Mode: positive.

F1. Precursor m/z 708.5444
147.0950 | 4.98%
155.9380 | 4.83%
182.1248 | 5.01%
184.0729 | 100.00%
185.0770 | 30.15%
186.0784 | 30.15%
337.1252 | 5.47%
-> A weak lead: PC 30:0, C38H76NO8P, [M+H]+. The selected precursor is its M+2 isotope peak. Eluted at 9.7 min. CE 30.

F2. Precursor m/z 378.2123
57.0332 | 100.00% = C3H5O+
222.8768 | 77.83%
235.0435 | 77.10% = C8H11O8+ (C9H21N lost)
357.3740 | 75.83%
-> C17H32NO8+; most likely C17H28O8 as [M+NH4]+. No structure assigned. A better scan would help confirm this. Eluted at 9.7 min. CE 30.
Candidates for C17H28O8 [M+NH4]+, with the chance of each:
- C(OCC(COCC1CO1)(COCC1CO1)COCC1CO1)C1CO1, p=0.34
- CCC(=O)OCC(COC(=O)CC)(COC(=O)CC)COC(=O)CC, p=0.05
- not listed, p=0.61

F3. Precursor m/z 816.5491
86.0963 | 27.69% = C5H12N+
129.9529 | 4.09%
146.9816 | 100.00% = C2H5NaO4P+
178.9765 | 4.04%
184.0731 | 32.96%
453.2325 | 4.80%
483.5852 | 4.59%
489.2408 | 5.16%
579.8762 | 4.25%
611.5028 | 24.50% = C40H67O4+
633.4849 | 90.82%
634.4926 | 14.29% = C36H70NNaO4P+ (C9H10O4 lost)
645.4858 | 6.52%
757.4743 | 39.28% = C42H71NaO8P+ (C3H9N lost)
816.5500 | 20.35% = C45H80NNaO8P+ (precursor)
-> C45H80NNaO8P+; most likely C45H80NO8P as [M+Na]+. No structure assigned. Likely class: Glycerophospholipids. Eluted at 9.6 min. CE 30.

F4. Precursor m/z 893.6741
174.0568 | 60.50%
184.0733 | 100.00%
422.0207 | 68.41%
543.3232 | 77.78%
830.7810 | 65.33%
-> Ion formula probably C51H94N2O8P+. Eluted at 9.7 min. CE 30.

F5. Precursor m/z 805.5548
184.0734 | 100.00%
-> A weak lead: PC 38:7, C46H78NO8P, [M+H]+. The selected precursor is its M+1 isotope peak. Eluted at 9.7 min. CE 30.

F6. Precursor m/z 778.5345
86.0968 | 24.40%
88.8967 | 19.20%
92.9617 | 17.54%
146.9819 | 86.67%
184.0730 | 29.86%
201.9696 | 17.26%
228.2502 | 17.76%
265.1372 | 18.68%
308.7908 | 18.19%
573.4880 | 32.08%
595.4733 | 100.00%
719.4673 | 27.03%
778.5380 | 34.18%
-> Ion formula probably C42H78NNaO8P+. Eluted at 9.7 min. CE 30.

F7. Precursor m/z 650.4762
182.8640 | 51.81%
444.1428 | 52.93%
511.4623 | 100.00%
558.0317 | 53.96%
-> Ion formula probably C34H69NO8P+. A better scan would help confirm this. Some main peaks are unassigned, so the spectrum may be mixed. Eluted at 9.6 min. CE 30.

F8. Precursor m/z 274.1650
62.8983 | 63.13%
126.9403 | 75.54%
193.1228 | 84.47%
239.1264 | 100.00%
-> Ion formula probably C13H24NO5+. A better scan would help confirm this. Eluted at 9.7 min. CE 30.

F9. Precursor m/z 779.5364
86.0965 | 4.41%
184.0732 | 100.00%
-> Ion formula probably C42H78NNaO8P+. The selected precursor is its M+1 isotope peak. Eluted at 9.6 min. CE 30.

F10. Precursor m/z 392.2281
71.0858 | 15.67% = C5H11+
71.9773 | 8.36%
73.0896 | 8.76%
113.0594 | 9.39% = C6H9O2+
149.0230 | 100.00% = C8H5O3+
150.0266 | 32.45%
156.8291 | 9.34%
278.0245 | 8.96%
-> Ion formula probably C18H34NO8+. This spectrum alone may not be enough to confirm it. The spectrum may be mixed. Eluted at 9.7 min. CE 30.

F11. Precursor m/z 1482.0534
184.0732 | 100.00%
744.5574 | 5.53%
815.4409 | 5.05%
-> A weak lead: PC 32:2, C40H76NO8P, [2M+Na]+. Another ion of the same compound would help confirm this. Eluted at 9.7 min. CE 30.

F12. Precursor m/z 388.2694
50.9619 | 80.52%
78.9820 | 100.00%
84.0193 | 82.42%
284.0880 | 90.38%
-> Ion formula probably C20H38NO6+. A better scan would help confirm this. Some main peaks are unassigned, so the spectrum may be mixed. The spectrum may be mixed. Eluted at 9.7 min. CE 30.

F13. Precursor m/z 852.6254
95.8625 | 4.43%
184.0732 | 100.00% = C5H15NO4P+
312.9362 | 4.61%
659.3897 | 5.47%
794.5751 | 5.58%
-> Ion formula probably C47H87N3O8P+. Another ion of the same compound would help confirm this. Eluted at 9.7 min. CE 30.

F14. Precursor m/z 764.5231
93.0694 | 17.43% = C7H9+
184.0741 | 35.28%
230.7689 | 15.20%
249.0691 | 14.60%
280.0299 | 13.96%
305.7528 | 17.22%
363.2910 | 19.09% = C26H37N+•
437.3420 | 14.07%
558.1943 | 15.53%
623.5016 | 100.00% = C41H67O4+ (C2H8NO4P lost)
677.5753 | 16.10%
-> Ion formula probably C43H75NO8P+. Likely class: Glycerophospholipids. Eluted at 9.6 min. CE 30.

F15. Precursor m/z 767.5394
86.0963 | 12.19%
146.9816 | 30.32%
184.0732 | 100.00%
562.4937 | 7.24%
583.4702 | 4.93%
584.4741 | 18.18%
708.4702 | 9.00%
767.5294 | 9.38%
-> The ion is C41H78NNaO8P+. Likely class: Glycerophospholipids. The selected precursor is its M+1 isotope peak. Eluted at 9.7 min. CE 30.

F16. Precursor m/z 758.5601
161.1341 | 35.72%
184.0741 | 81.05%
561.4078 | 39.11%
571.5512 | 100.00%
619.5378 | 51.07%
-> Ion formula probably C42H79NO8P+. The selected precursor is its M+2 isotope peak. Eluted at 9.7 min. CE 30.

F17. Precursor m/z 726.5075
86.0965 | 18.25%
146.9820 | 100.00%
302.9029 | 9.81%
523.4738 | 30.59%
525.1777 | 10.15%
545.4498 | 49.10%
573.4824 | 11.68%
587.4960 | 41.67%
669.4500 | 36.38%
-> Ion formula probably C40H73NO8P+. Eluted at 9.7 min. CE 30.

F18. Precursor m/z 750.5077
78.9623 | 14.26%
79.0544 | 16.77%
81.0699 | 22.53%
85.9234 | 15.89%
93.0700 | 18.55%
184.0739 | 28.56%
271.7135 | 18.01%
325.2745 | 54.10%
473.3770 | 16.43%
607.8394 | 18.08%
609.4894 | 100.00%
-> The ion is C42H73NO8P+. Eluted at 9.6 min. CE 30.

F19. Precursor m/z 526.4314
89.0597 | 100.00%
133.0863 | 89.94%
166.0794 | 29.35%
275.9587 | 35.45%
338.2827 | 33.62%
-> Ion formula probably C27H60NO8+. Eluted at 9.7 min. CE 30.

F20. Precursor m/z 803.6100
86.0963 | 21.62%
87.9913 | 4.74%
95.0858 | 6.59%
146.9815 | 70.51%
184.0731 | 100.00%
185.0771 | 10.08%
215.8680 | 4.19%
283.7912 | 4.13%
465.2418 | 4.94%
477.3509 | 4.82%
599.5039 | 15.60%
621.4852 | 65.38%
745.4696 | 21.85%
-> Fragments with one fitting formula: 95.0858 C7H11+, 86.0963 C5H12N+. Eluted at 9.7 min. CE 30.

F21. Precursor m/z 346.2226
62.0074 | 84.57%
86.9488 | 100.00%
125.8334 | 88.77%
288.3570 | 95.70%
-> Ion formula probably C17H32NO6+. A better scan would help confirm this. Some main peaks are unassigned, so the spectrum may be mixed. Eluted at 9.7 min. CE 30.

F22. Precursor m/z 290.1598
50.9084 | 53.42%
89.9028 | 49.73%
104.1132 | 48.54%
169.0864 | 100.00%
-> Ion formula probably C13H24NO6+. Some main peaks are unassigned, so the spectrum may be mixed. Eluted at 9.6 min. CE 30.

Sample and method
Sample origin: Caenorhabditis elegans
Acquired on: Thermo Orbitrap ID-X Tribrid
Genotype: wild type
Time: day 1 adult
Material: whole worms (day 1 adults)
Medium: NGM plates with OP50, 51 mM NaCl
Method: positive mode lipidomics, C18
This injection: sample source: C.Elegans tissue
Study: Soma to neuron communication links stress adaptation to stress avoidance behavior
